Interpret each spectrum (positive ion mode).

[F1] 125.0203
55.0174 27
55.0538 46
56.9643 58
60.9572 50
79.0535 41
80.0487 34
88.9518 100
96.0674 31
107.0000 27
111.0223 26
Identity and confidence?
Best ion formula, uncertain: C4H6NaO3+. Some main peaks are unassigned, so the spectrum may be mixed. Elutes at 143 s.

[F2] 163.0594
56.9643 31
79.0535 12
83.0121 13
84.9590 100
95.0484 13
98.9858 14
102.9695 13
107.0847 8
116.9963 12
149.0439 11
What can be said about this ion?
Best ion formula, uncertain: C6H11O5+. Some main peaks are unassigned, so the spectrum may be mixed. Elutes at 140 s.

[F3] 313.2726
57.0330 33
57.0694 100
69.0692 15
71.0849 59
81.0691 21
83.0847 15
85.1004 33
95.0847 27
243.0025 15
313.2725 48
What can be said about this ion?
Probably MG 16:0, C19H38O4, as [M+H-H2O]+. (p = 0.90). Elutes at 136 s.
Assigned peaks: 313.2725: C19H37O3+ precursor | 95.0847: C7H11+ | 85.1004: C6H13+ | 83.0847: C6H11+ | 81.0691: C6H9+ | 71.0849: C5H11+ | 69.0692: C5H9+ | 57.0694: C4H9+ | 57.0330: C3H5O+

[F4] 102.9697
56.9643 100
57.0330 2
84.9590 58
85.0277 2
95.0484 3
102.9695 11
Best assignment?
Reads as calcium adduct ion (CaCH3O3+). (p = 0.91). Elutes at 138 s.

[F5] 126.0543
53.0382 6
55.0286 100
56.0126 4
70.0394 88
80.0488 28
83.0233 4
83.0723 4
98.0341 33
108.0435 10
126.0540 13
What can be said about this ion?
C6H8NO2+; most likely C6H7NO2 as [M+H]+. No structure assigned. Some main peaks are unassigned, so the spectrum may be mixed. Elutes at 140 s.

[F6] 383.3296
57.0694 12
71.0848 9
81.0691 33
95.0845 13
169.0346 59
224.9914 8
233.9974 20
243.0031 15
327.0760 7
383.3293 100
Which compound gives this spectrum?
C27H43O+; most likely C27H42O as [M+H]+. No structure assigned. Elutes at 142 s.

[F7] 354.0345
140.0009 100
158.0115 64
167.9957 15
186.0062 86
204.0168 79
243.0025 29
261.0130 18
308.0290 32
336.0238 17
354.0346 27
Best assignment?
Losses from the precursor: H2O to 336.0238, CH2O2 to 308.0290. Formula: undetermined. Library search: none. Elutes at 136 s.

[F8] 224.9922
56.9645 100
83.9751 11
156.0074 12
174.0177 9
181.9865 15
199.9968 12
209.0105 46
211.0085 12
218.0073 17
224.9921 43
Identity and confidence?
Reads as calcium adduct ion (CaC5H5N4O4+). (p = 0.51). Elutes at 139 s.

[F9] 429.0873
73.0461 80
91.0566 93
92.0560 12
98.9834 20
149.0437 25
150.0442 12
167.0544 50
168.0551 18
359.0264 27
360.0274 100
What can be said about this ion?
Likely siloxane background ion. A better scan would help confirm this. (p = 0.93). Elutes at 142 s.

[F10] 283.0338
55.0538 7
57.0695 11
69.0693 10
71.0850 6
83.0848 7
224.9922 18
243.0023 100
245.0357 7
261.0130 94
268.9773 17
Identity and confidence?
Low-mass fragments fit 71.0850 C5H11+, 69.0693 C5H9+, 57.0695 C4H9+, 55.0538 C4H7+. Formula: undetermined. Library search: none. Elutes at 142 s.

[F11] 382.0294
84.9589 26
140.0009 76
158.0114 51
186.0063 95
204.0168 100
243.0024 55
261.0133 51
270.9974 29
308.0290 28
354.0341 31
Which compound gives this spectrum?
Losses from the precursor: CO to 354.0341, C2H2O3 to 308.0290. Formula: undetermined. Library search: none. Elutes at 136 s.

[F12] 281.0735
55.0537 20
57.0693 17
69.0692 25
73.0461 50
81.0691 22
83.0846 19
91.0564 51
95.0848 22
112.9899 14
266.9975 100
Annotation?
Likely siloxane background ion. (p = 0.95). Elutes at 137 s.

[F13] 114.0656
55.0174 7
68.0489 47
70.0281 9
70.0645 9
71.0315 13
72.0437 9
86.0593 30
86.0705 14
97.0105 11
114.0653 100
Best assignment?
C4H8N3O+; most likely C4H7N3O as [M+H]+. No structure assigned. Elutes at 142 s.

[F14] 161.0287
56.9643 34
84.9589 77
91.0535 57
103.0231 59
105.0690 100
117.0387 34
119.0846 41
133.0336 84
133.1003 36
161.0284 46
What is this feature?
Losses from the precursor: CO to 133.0336, CO2 to 117.0387. Formula: undetermined. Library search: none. Elutes at 141 s.

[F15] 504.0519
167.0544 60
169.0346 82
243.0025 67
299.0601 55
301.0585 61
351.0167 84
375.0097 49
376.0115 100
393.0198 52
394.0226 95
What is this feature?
Likely siloxane background ion. A better scan would help confirm this. (p = 0.93). Elutes at 136 s.

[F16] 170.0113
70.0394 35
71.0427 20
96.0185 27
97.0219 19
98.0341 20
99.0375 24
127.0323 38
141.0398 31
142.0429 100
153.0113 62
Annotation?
Low-mass fragments fit 96.0185 C3H2N3O+, 70.0394 C2H4N3+. Formula: undetermined. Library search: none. Elutes at 141 s.

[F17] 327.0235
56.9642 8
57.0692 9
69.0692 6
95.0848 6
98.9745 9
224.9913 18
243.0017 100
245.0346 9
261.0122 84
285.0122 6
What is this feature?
Low-mass fragments fit 95.0848 C7H11+, 69.0692 C5H9+, 57.0692 C4H9+. Formula: undetermined. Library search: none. Elutes at 143 s.

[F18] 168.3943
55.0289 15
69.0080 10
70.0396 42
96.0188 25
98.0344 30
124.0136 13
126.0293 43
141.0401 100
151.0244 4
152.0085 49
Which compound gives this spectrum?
Formula: undetermined. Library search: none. Elutes at 138 s.

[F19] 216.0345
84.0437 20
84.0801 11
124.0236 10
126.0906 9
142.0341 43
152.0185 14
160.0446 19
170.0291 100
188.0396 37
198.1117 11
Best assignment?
Losses from the precursor: CO to 188.0396, CH2O2 to 170.0291, CH2O2 + H2O to 152.0185, C2H2O3 to 142.0341. Formula: undetermined. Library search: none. Elutes at 136 s.

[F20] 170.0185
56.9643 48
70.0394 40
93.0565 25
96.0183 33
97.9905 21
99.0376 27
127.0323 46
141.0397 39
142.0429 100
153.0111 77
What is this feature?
Best ion formula, uncertain: C5H4N3O4+. This ion alone may not settle the call. Some main peaks are unassigned, so the spectrum may be mixed. Elutes at 139 s.

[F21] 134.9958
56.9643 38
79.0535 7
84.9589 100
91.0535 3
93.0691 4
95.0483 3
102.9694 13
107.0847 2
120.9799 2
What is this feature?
Reads as calcium adduct ion (CaC2H7O4+). (p = 0.78). Elutes at 139 s.

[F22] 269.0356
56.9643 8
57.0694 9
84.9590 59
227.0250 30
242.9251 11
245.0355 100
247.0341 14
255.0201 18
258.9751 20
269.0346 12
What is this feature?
Reads as calcium adduct ion (CaC7H17O6S+). (p = 0.58). Elutes at 143 s.

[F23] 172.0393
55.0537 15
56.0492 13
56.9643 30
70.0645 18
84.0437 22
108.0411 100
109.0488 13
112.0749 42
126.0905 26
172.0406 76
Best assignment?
Low-mass fragments fit 109.0488 C3H9O4+. Formula: undetermined. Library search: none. Elutes at 140 s.

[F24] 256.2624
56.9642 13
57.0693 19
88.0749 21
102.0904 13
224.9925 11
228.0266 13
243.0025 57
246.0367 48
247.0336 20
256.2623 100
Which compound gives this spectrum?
The ion is C16H34NO+. Elutes at 143 s.

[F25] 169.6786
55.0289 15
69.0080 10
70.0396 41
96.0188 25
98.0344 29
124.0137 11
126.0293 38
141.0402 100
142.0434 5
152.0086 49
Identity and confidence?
Formula: undetermined. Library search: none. Elutes at 138 s.

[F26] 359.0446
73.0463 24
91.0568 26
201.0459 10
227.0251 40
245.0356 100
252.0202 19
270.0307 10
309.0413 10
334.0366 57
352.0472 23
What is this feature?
[2M+Na]+ of C5H4N4O3; a weak lead is Uric acid, O=c1[nH]c(=O)c2[nH]c(O)nc2[nH]1 or something close to it. This ion alone may not settle the call. (p = 0.60). Elutes at 137 s.
Assigned peaks: 334.0366: C8H7N8NaO6+•

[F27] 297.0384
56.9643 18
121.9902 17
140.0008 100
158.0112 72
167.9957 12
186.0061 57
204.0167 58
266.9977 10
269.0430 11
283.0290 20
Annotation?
Reads as calcium adduct ion (CaC10H13N2O6+). (p = 0.70). Elutes at 136 s.

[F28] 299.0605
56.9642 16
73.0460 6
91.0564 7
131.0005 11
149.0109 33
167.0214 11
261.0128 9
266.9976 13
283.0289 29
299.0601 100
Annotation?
Formula: undetermined. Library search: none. Elutes at 139 s.

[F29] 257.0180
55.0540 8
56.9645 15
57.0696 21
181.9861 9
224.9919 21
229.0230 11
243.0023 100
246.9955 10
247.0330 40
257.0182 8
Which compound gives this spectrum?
Losses from the precursor: CO to 229.0230, CH4O to 224.9919. Low-mass fragments fit 55.0540 C4H7+. Formula: undetermined. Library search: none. Elutes at 141 s.

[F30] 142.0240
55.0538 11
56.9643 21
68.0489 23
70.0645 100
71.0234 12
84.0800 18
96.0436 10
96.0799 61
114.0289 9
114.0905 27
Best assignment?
Low-mass fragments fit 71.0234 C2H3N2O+. Formula: undetermined. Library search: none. Elutes at 143 s.

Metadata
Species: Homo sapiens
Acquired on: Orbitrap Fusion Lumos
Preparation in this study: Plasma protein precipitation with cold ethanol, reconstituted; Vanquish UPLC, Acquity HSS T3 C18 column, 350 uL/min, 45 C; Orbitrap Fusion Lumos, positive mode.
Material: plasma (NIST RM 8231 suite)
Group: suite 1 material B
Extract: cold ethanol protein precipitation
Method: C18 HSS T3, positive mode
Data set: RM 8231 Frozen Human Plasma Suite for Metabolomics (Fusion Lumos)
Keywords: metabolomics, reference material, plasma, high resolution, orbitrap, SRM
